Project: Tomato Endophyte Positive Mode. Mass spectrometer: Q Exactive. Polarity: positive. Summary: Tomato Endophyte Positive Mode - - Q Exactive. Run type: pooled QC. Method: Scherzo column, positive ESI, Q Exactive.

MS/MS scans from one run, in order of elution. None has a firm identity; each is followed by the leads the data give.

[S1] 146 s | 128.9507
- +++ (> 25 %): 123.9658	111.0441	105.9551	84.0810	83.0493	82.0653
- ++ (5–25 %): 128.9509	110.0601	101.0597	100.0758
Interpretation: Formula: undetermined. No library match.

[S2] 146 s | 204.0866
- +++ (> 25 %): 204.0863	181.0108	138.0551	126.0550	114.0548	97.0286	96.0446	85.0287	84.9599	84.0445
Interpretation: [M+H-H2O]+ of C8H15NO6; probably N-acetylglucosamine, CC(=O)NC1C(O)OC(CO)C(O)C1O or a near isomer. Likely class: Organooxygen compounds. (p = 0.73).
Structure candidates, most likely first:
N-acetylglucosamine, CC(=O)NC1C(O)OC(CO)C(O)C1O as [M+H-H2O]+ 0.37
N-Acetyl-D-Mannosamine, CC(=O)NC(C=O)C(O)C(O)C(O)CO as [M+H-H2O]+ 0.08
CC1=NC2C(O1)OC(CO)C(O)C2O as [M+H]+ 0.05
CC(=O)NC1C(O)C(O)OC(CO)C1O as [M+H-H2O]+ 0.03
none of these 0.47
Peak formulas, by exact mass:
84.0445 C4H6NO+
85.0287 C4H5O2+
96.0446 C5H6NO+
97.0286 C5H5O2+
114.0548 C5H8NO2+
126.0550 C6H8NO2+
138.0551 C7H8NO2+
204.0863 C8H14NO5+ precursor

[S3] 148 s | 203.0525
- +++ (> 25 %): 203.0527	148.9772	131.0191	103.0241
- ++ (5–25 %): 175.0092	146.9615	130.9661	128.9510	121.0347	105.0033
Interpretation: Tentative composition C6H12NaO6+. This scan alone may not settle the call. Some main peaks are unassigned, so the spectrum may be mixed.

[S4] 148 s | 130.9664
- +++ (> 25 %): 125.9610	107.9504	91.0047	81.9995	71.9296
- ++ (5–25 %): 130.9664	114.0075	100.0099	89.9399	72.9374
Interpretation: Likely iron adduct ion: FeC2H5NO2+. (p = 0.97)

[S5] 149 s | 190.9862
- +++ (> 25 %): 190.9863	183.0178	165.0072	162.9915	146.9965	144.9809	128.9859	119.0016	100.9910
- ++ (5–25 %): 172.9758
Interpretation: Likely calcium adduct ion: CaC4H7O6+. (p = 0.96)

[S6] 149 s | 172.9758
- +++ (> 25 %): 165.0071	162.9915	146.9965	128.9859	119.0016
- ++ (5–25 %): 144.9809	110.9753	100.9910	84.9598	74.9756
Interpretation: Likely calcium adduct ion: CaC4H5O5+. (p = 0.86)

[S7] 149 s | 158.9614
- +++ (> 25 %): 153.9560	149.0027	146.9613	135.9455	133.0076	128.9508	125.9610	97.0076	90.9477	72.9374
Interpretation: Likely inorganic or metal-containing ion. (p = 0.80)

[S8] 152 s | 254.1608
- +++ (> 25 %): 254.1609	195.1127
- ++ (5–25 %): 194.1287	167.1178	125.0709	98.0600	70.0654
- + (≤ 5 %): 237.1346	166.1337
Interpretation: [M+H]+ of C11H19N5O2; a weak lead is Verpacamide A, NC(N)=NCCCC1NC(=O)C2CCCN2C1=O or something close to it. Likely class: Carboxylic acids and derivatives. (p = 0.60).
Structure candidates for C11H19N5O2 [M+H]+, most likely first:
Verpacamide A, NC(N)=NCCCC1NC(=O)C2CCCN2C1=O 0.60
none of these 0.40
Peak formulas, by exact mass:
70.0654 C4H8N+
98.0600 C5H8NO+
125.0709 C6H9N2O+
167.1178 C9H15N2O+
194.1287 C10H16N3O+
195.1127 C10H15N2O2+
237.1346 C11H17N4O2+
254.1609 C11H20N5O2+ precursor

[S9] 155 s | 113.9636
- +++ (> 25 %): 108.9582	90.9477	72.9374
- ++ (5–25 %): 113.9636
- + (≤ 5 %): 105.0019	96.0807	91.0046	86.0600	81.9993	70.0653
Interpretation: Likely iron adduct ion: FeC2H4NO+. (p = 0.97)

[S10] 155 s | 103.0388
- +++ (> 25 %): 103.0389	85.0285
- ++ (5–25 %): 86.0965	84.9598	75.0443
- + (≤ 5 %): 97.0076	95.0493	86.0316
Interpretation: Precursor loses H2O to 85.0285, CO to 75.0443. By mass alone: 85.0285 C4H5O2+, 75.0443 C3H7O2+. Formula: undetermined. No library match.

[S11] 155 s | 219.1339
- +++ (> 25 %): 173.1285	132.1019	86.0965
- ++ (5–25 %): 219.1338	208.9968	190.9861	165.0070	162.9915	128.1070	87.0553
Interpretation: [M+H]+ of C9H18N2O4; a weak lead is Serylleucine, CC(C)CC(NC(=O)C(N)CO)C(=O)O or something close to it. Likely class: Carboxylic acids and derivatives. (p = 0.70).
Structure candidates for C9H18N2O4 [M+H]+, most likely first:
Serylleucine, CC(C)CC(NC(=O)C(N)CO)C(=O)O 0.70
Ser-Ile, CCC(C)C(NC(=O)C(N)CO)C(=O)O 0.05
none of these 0.25
Peak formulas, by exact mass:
86.0965 C5H12N+
87.0553 C3H7N2O+
128.1070 C7H14NO+
132.1019 C6H14NO2+
173.1285 C8H17N2O2+
219.1338 C9H19N2O4+ precursor

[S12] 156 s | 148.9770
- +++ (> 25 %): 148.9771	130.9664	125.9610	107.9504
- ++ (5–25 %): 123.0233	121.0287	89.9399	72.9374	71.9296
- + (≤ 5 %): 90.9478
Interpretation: Likely iron adduct ion: FeC2H7NO3+. (p = 0.97)

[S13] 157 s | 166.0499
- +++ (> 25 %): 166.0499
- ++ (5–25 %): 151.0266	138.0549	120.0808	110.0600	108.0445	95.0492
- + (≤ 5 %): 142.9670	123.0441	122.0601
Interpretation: C8H8NO3+; most likely C8H7NO3 as [M+H]+. No structure assigned. (p = 0.88).
Structure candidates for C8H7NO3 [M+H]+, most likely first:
Coixol, COc1ccc2nc(O)oc2c1 0.46
5-methoxy-3H-1,3-benzoxazol-2-one, COc1ccc2oc(=O)[nH]c2c1 0.11
none of these 0.43
Peak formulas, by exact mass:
95.0492 C6H7O+
108.0445 C6H6NO+
110.0600 C6H8NO+
122.0601 C7H8NO+
123.0441 C7H7O2+
138.0549 C7H8NO2+
151.0266 C7H5NO3+•
166.0499 C8H8NO3+ precursor

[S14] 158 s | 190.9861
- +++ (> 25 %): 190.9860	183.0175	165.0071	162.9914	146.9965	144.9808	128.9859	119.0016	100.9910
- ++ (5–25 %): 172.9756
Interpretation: Likely calcium adduct ion: CaC4H7O6+. (p = 0.96)

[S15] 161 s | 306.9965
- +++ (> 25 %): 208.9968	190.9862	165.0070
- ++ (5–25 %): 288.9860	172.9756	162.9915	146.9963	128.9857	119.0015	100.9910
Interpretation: Likely calcium adduct ion: CaC8H11O10+. (p = 0.92)
